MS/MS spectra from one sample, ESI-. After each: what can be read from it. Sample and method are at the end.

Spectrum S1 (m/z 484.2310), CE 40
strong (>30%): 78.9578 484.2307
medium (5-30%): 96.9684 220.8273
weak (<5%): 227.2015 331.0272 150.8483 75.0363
Tentative formulas, best first: C20H39NO10P- (76% of fragment height). Top candidate: [M-H]- of C20H40NO10P. Assuming C20H39NO10P-: peaks explained: 96.9684 H2O4P-, 78.9578 O3P-. It comes off at 7.7 min.

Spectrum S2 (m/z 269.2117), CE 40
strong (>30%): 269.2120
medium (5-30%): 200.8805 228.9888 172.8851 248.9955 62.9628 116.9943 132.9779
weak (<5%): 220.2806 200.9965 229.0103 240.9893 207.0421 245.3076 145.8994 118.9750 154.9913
Composition C16H29O3-; not identified further. This scan alone may not settle the call. It comes off at 7.7 min.

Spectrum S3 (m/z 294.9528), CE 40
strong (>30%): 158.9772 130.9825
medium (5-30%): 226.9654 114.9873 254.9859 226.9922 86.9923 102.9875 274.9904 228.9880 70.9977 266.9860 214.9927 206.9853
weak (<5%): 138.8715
Reads as inorganic or metal-containing ion. It comes off at 7.7 min.

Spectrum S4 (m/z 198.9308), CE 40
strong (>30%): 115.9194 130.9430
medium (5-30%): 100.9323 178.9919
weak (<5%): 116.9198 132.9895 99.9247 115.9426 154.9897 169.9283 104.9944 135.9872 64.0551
Reads as inorganic or metal-containing ion. It comes off at 7.7 min.

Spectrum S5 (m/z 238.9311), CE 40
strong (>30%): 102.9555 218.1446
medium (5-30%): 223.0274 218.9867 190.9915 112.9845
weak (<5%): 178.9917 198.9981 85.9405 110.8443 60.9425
Reads as salt cluster ion (C3H3O6ClNa3-). It comes off at 7.7 min.

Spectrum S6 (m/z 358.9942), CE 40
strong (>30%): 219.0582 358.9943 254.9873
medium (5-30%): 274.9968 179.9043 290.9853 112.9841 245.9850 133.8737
Reads as inorganic or metal-containing ion. This scan alone may not settle the call. It comes off at 7.7 min.

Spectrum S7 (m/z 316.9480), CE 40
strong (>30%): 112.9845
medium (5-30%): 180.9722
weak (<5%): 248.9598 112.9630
Reads as salt cluster ion (C5HO6F6Na2-). It comes off at 7.7 min.

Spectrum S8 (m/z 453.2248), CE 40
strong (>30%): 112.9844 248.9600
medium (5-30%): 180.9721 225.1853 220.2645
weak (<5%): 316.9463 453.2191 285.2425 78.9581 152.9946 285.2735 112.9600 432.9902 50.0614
Composition C20H38O9P-; not identified further. Some main peaks are unassigned, so the spectrum may be mixed. The spectrum may be mixed. It comes off at 7.8 min.

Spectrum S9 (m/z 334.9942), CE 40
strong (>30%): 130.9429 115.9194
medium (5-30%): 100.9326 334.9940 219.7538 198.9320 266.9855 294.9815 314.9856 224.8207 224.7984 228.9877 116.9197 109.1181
Reads as inorganic or metal-containing ion. The spectrum may be mixed. It comes off at 7.8 min.

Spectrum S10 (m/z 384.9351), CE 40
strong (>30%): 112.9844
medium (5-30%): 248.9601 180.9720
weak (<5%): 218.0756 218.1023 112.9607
Reads as salt cluster ion (C6O6F9Na2-). It comes off at 7.8 min.

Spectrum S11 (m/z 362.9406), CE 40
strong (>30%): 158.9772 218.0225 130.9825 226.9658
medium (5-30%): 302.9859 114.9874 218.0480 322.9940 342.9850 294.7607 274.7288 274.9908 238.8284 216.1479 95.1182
Reads as inorganic or metal-containing ion. The spectrum may be mixed. It comes off at 7.8 min.

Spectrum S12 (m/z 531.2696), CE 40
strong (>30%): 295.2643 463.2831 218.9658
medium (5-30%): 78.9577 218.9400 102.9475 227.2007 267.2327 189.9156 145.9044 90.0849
Ion formula probably C24H45NaO9P-. Class: Glycerophospholipids. This ion alone may not settle the call. The spectrum may be mixed. It comes off at 7.8 min.
Peak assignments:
  295.2643: C19H35O2-
  267.2327: C17H31O2-
  227.2007: C14H27O2-
  218.9658: C4H5NaO7P-
  78.9577: O3P-

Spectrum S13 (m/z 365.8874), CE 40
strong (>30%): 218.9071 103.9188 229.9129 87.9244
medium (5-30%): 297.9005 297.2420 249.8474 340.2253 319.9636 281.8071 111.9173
Reads as inorganic or metal-containing ion. It comes off at 7.8 min.

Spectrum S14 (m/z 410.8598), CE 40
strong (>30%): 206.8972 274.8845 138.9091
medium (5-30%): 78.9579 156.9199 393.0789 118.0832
Reads as inorganic or metal-containing ion. The spectrum may be mixed. It comes off at 7.8 min.

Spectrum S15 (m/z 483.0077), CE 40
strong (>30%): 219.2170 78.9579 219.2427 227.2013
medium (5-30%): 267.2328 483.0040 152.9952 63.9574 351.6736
Reads as inorganic or metal-containing ion. This scan alone may not settle the call. The spectrum may be mixed. It comes off at 7.8 min.

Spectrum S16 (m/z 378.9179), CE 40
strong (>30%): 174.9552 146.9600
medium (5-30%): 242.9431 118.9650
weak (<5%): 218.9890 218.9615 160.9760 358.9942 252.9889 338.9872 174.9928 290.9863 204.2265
Reads as inorganic or metal-containing ion. It comes off at 7.8 min.

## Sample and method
Sample origin: Edwardsiella tarda
Acquired on: Agilent 6470A
Treatment: exogenous L-arginine
Time: 5 h
Material: Bacterial cells
Strain: ATCC 15947
Medium: M9 minimal medium
Run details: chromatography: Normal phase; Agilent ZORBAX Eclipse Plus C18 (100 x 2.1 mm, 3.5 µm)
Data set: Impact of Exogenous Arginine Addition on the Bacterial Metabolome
